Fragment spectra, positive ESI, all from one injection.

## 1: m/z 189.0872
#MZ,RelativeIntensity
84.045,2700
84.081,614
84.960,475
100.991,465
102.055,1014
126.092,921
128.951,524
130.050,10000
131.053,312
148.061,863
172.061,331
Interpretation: [M+H]+ of C7H12N2O4, probably Aceglutamide, CC(=O)NC(CCC(N)=O)C(=O)O. Estimated probability 0.75. tR 20 s.
Candidates for C7H12N2O4 [M+H]+, with the chance of each: 0.75 Aceglutamide, CC(=O)NC(CCC(N)=O)C(=O)O | 0.25 none of these

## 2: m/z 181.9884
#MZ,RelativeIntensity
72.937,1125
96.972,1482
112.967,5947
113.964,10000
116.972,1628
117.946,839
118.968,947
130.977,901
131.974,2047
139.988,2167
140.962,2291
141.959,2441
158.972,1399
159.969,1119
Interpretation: Likely inorganic or metal-containing ion. Estimated probability 0.80. tR 492 s.

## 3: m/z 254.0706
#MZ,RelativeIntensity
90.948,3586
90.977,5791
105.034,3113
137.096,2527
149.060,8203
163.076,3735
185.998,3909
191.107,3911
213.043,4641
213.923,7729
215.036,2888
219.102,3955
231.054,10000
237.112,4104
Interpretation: By mass alone: 137.096 C9H13O+. tR 153 s.

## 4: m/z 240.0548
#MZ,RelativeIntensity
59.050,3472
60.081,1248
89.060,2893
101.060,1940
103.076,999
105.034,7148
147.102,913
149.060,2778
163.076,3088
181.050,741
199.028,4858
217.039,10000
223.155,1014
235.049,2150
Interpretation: By mass alone: 101.060 C5H9O2+, 89.060 C4H9O2+, 59.050 C3H7O+. Commonly read as 89.060 (polyethylene glycol unit), though other structures fit. tR 117 s.

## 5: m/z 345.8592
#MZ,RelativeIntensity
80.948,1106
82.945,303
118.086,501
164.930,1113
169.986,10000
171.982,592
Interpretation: Likely inorganic or metal-containing ion. Estimated probability 0.80. tR 17 s.

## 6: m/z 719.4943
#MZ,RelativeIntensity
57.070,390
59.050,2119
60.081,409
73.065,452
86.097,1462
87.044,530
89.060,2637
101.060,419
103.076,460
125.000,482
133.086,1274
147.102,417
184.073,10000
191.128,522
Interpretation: By mass alone: 89.060 C4H9O2+, 86.097 C5H12N+, 59.050 C3H7O+. Commonly read as 89.060 (polyethylene glycol unit), though other structures fit. tR 390 s.

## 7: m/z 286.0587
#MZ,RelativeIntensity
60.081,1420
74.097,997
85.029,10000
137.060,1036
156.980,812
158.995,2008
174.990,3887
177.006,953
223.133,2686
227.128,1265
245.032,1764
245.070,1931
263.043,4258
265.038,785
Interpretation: By mass alone: 137.060 C8H9O2+, 85.029 C4H5O2+, 60.081 C3H10N+. Commonly read as 85.029 (the acylcarnitine marker), though other structures fit. tR 176 s.

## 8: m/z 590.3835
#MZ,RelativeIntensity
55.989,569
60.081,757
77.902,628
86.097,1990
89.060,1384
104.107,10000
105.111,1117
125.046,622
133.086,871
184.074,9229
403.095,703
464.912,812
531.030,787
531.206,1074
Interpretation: Ion C30H57NO8P+, likely [M+H]+ of C30H56NO8P; structure open. Class: Glycerophospholipids. Estimated probability 0.78. tR 324 s.

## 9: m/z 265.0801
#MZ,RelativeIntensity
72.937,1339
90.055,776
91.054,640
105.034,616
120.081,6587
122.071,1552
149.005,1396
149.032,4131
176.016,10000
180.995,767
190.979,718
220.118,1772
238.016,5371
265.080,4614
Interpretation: The ion is C10H14N2NaO5+. Some main peaks are unassigned, so the spectrum may be mixed. tR 30 s.

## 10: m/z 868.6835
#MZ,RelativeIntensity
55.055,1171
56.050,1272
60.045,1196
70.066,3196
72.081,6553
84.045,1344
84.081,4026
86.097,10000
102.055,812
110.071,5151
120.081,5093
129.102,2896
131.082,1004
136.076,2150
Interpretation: By mass alone: 110.071 C5H8N3+, 86.097 C5H12N+, 72.081 C4H10N+. Commonly read as 110.071 (histidine immonium), 86.097 (leucine or isoleucine immonium), though other structures fit. tR 227 s.

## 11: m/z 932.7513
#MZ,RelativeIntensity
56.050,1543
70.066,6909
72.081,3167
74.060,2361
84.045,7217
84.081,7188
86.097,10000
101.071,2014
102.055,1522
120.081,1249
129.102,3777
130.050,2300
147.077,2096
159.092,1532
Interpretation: By mass alone: 86.097 C5H12N+, 84.081 C5H10N+, 84.045 C4H6NO+. Commonly read as 86.097 (leucine or isoleucine immonium), 84.081 (lysine or pipecolate immonium), 84.045 (glutamate or glutamine fragment), though other structures fit. tR 247 s.

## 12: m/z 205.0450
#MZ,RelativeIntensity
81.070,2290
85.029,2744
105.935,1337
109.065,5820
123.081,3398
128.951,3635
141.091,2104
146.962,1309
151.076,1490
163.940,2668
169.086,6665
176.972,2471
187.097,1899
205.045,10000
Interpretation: Unknown. tR 118 s.

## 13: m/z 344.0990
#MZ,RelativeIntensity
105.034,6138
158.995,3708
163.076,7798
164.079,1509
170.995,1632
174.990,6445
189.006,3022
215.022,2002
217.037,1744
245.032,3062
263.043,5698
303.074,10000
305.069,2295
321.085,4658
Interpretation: Likely metal adduct ion. Estimated probability 0.62. tR 194 s.

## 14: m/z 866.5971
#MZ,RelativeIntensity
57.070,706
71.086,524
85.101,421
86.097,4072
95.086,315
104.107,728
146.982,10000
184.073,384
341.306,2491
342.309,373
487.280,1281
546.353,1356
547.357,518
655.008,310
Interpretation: By mass alone: 104.107 C5H14NO+, 86.097 C5H12N+, 57.070 C4H9+. tR 330 s.

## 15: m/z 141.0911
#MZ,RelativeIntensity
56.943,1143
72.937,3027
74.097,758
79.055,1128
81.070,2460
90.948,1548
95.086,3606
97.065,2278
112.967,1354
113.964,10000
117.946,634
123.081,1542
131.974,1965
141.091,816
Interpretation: The ion is C8H13O2+. Some main peaks are unassigned, so the spectrum may be mixed. tR 127 s.

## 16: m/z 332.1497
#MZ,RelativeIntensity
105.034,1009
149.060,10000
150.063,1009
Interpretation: Likely Diethylene glycol dibenzoate, O=C(OCCOCCOC(=O)c1ccccc1)c1ccccc1 or a close isomer (C18H18O5, [M+NH4]+). Estimated probability 0.89. tR 552 s.
Candidates for C18H18O5 [M+NH4]+, with the chance of each: 0.49 Diethylene glycol dibenzoate, O=C(OCCOCCOC(=O)c1ccccc1)c1ccccc1 | 0.51 none of these

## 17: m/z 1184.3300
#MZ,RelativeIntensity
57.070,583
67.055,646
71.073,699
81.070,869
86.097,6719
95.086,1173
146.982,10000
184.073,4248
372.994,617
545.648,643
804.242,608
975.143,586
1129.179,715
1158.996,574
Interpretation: By mass alone: 95.086 C7H11+, 86.097 C5H12N+, 81.070 C6H9+. tR 418 s.

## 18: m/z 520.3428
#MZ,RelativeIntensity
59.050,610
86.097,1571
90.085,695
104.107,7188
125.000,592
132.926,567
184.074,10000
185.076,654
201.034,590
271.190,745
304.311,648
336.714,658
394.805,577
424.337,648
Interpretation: Ion C26H51NO7P+, likely [M+H]+ of C26H50NO7P; structure open. Class: Glycerophospholipids. Estimated probability 0.92. tR 356 s.

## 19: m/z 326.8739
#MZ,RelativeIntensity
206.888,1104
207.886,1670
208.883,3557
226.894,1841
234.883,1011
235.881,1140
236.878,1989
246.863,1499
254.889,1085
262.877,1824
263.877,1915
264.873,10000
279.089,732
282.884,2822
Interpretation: Likely inorganic or metal-containing ion. Estimated probability 0.65. tR 530 s.

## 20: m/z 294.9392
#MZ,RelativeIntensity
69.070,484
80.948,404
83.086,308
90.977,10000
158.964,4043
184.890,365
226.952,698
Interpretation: Likely inorganic or metal-containing ion. Estimated probability 0.80. tR 490 s.

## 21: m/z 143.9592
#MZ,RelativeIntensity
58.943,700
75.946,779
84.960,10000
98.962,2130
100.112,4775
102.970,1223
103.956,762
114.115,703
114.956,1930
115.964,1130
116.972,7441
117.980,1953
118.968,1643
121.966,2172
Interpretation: Likely inorganic or metal-containing ion. Estimated probability 0.80. tR 178 s.

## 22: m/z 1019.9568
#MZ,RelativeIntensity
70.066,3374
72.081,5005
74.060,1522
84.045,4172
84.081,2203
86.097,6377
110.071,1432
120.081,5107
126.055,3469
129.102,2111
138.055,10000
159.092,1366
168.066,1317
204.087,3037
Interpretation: By mass alone: 138.055 C7H8NO2+, 120.081 C8H10N+, 86.097 C5H12N+. Commonly read as 120.081 (phenylalanine immonium), 86.097 (leucine or isoleucine immonium), though other structures fit. tR 244 s.

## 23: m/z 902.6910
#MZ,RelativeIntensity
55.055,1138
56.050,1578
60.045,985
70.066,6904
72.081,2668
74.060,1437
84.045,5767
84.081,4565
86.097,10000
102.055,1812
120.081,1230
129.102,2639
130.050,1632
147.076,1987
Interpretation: By mass alone: 86.097 C5H12N+, 84.045 C4H6NO+, 70.066 C4H8N+. Commonly read as 86.097 (leucine or isoleucine immonium), 84.045 (glutamate or glutamine fragment), 70.066 (proline immonium), though other structures fit. tR 500 s.

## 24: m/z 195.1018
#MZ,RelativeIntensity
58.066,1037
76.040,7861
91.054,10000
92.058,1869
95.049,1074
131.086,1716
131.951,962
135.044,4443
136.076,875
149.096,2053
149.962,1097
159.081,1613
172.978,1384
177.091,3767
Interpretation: Ion C11H15O3+, likely [M+H]+ of C11H14O3; structure open. Estimated probability 0.75. tR 125 s.
Candidates for C11H14O3 [M+H]+, with the chance of each: 0.07 Angupyrone B, Cc1ccc(C=CCC(C)O)oc1=O | 0.07 Angupyrone D, CCC(O)C=Cc1ccc(C)c(=O)o1 | 0.07 O=C1CCC2=C1C1CCCOC1OC2 | 0.79 none of these

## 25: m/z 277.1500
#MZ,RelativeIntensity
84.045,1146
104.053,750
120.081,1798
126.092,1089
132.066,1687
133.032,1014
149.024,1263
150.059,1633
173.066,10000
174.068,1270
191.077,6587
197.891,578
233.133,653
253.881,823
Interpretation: By mass alone: 132.066 C5H10NO3+, 120.081 C8H10N+, 84.045 C4H6NO+. Commonly read as 120.081 (phenylalanine immonium), though other structures fit. tR 32 s.

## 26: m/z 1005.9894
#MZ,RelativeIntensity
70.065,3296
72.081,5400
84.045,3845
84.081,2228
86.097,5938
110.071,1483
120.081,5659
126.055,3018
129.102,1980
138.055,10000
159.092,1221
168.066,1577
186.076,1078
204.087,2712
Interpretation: By mass alone: 138.055 C7H8NO2+, 120.081 C8H10N+, 86.097 C5H12N+. Commonly read as 120.081 (phenylalanine immonium), 86.097 (leucine or isoleucine immonium), though other structures fit. tR 242 s.

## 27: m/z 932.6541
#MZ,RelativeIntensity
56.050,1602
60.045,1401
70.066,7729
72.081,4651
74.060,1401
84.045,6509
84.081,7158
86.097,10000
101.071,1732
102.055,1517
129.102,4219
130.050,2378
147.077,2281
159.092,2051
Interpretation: By mass alone: 86.097 C5H12N+, 84.081 C5H10N+, 70.066 C4H8N+. Commonly read as 84.081 (lysine or pipecolate immonium), 70.066 (proline immonium), though other structures fit. tR 290 s.

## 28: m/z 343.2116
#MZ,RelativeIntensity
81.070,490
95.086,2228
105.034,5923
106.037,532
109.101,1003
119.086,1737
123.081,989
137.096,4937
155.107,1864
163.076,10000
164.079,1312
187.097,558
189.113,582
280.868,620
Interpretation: Tentative composition C18H31O6+. Estimated probability 0.55. tR 223 s.

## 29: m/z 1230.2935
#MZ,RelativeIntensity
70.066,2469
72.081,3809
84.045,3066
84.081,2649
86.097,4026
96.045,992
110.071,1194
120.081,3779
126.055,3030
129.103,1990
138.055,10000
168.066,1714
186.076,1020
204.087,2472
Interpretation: By mass alone: 138.055 C7H8NO2+, 86.097 C5H12N+, 72.081 C4H10N+. Commonly read as 86.097 (leucine or isoleucine immonium), though other structures fit. tR 242 s.

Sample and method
Source: Mus musculus
Instrument: Q Exactive
This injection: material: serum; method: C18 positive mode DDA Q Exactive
Project: Maternal Infant Mouse Antibiotics
MassIVE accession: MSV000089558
